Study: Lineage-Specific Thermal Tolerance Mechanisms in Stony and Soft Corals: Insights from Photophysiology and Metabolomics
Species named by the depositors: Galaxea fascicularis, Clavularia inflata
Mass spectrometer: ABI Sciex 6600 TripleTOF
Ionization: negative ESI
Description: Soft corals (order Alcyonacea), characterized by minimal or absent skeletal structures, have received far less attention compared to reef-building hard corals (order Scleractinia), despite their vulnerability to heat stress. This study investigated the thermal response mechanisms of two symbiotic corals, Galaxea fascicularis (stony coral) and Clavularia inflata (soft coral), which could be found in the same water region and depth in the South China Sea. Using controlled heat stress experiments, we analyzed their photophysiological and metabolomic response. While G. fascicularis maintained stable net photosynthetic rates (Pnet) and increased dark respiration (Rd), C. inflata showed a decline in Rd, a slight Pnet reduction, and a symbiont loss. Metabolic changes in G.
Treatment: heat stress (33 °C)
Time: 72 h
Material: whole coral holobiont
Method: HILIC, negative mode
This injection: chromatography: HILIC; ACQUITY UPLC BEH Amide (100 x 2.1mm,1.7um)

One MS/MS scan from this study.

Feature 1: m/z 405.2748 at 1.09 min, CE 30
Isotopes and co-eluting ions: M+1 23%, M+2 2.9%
picco 405.278: 100 <precursor> | picco 261.037: 2 | picco 255.232: 2 <C16H31O2- loss of C5H11O3P> | picco 78.959: 2 <O3P->.
Interpretation: Best ion formula, uncertain: C21H42O5P-. (p = 0.55).
Candidates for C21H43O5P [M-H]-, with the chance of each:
  1-octadecoxyprop-1-enyl dihydrogen phosphate, CC=C(OCCCCCCCCCCCCCCCCCC)OP(=O)(O)O (21%)
  icosoxycarbonylphosphonic acid, CCCCCCCCCCCCCCCCCCCCOC(=O)P(=O)(O)O (4%)
  not listed (75%)
